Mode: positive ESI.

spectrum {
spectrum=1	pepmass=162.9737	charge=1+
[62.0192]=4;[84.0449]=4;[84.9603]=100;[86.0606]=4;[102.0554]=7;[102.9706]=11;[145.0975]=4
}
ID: Reads as inorganic or metal-containing ion. Retention 0.7 min.

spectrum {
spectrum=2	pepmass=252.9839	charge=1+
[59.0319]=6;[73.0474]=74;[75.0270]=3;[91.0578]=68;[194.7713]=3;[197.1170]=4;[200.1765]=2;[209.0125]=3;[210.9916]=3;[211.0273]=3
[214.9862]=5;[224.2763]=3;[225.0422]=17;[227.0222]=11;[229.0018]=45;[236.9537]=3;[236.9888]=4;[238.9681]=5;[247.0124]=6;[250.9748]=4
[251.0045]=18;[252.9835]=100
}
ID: Reads as metal adduct ion. Retention 0.3 min.

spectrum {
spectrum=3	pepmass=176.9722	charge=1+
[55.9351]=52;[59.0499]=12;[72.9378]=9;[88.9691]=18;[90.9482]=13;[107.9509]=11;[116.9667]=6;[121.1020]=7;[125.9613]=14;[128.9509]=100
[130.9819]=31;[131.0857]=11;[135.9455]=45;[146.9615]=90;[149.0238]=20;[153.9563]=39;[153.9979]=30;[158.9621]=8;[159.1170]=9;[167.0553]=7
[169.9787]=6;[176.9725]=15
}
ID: Reads as inorganic or metal-containing ion. Retention 0.5 min.

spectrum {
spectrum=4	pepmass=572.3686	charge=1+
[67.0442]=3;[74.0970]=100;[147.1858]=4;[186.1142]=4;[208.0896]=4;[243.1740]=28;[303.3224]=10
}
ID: Ranked ion formulas (unconfirmed): C28H56NNaO7P+ (score 0.78, explains 73%). If right, neutral C28H56NO7P, [M+Na]+. If C28H56NNaO7P+: peaks explained: 243.1740 C17H23O+, 74.0970 C4H12N+. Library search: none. Retention 0.7 min.

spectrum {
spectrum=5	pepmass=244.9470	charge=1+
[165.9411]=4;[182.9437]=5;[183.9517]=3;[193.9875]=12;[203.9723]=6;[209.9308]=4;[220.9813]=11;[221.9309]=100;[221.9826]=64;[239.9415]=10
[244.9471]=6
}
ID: Reads as inorganic or metal-containing ion. Retention 0.5 min.

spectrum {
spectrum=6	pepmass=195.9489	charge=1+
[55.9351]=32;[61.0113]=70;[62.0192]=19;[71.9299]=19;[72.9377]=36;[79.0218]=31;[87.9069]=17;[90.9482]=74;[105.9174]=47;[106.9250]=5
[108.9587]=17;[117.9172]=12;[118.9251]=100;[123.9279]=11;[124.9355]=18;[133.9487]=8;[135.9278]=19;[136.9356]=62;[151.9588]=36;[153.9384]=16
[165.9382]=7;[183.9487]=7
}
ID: Reads as inorganic or metal-containing ion. Retention 0.7 min.

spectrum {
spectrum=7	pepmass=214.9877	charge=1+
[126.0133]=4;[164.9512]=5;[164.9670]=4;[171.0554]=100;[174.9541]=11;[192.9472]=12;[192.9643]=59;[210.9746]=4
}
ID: Reads as inorganic or metal-containing ion. Retention 0.6 min.

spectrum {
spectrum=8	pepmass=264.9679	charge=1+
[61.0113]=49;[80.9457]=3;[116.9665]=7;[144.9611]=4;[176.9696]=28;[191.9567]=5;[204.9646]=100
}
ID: Reads as inorganic or metal-containing ion. Retention 0.7 min.

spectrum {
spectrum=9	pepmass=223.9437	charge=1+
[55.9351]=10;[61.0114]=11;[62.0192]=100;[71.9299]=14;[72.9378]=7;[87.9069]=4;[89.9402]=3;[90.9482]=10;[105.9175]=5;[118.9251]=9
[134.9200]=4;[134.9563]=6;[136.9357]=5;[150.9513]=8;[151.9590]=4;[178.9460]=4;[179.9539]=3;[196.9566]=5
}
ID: Reads as inorganic or metal-containing ion. Retention 0.8 min.

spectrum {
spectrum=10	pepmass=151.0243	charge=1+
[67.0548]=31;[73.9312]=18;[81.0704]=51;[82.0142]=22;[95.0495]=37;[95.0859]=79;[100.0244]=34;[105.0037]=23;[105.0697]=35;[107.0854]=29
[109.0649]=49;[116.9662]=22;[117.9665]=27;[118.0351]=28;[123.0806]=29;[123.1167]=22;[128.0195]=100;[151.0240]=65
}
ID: Formula: undetermined. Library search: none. Retention 0.4 min.

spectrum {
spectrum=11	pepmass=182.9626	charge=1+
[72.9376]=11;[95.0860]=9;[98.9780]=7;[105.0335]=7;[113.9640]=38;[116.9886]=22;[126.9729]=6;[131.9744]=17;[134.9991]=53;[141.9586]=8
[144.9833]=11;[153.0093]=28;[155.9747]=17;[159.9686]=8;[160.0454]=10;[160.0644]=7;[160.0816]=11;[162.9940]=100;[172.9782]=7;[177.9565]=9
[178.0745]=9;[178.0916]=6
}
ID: Formula: undetermined. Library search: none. Retention 0.5 min.

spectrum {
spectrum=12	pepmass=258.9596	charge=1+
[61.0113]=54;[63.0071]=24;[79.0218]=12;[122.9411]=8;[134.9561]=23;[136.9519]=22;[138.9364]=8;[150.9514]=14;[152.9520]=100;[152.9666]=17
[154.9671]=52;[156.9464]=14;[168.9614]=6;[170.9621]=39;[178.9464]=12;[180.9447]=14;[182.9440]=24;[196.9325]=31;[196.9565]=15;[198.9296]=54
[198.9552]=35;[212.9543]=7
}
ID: Reads as inorganic or metal-containing ion. Retention 0.7 min.

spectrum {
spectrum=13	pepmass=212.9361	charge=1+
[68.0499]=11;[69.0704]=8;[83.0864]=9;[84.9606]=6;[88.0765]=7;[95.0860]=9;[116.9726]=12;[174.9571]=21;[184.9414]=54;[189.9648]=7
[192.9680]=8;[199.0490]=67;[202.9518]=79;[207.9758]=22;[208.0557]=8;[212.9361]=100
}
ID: Precursor loses CO to 184.9414. Formula: undetermined. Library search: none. Retention 0.5 min.

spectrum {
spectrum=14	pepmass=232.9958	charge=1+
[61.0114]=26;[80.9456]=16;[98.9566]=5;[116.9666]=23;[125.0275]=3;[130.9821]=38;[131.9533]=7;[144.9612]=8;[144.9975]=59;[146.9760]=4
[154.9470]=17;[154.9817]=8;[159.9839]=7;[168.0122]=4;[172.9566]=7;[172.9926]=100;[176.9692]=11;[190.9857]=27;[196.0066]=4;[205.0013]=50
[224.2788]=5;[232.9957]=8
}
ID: Precursor loses CO to 205.0013, C2H2O to 190.9857. Formula: undetermined. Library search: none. Retention 0.7 min.

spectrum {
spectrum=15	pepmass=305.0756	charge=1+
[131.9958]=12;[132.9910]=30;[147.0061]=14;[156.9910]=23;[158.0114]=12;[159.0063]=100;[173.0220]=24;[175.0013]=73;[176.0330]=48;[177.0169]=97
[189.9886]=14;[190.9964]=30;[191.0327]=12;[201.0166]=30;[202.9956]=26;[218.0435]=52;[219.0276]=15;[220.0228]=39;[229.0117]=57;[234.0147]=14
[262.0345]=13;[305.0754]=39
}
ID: Precursor loses C5H7NO3 to 176.0330. Formula: undetermined. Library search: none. Retention 0.7 min.

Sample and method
Mass spectrometer: Q Exactive HF
Preparation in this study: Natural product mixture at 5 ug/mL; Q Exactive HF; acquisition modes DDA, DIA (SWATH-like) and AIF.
This injection: method: data-dependent acquisition (DDA), Q Exactive HF; dose: 5 ug/mL; run type: standard; material: mixture of natural product standards
Project: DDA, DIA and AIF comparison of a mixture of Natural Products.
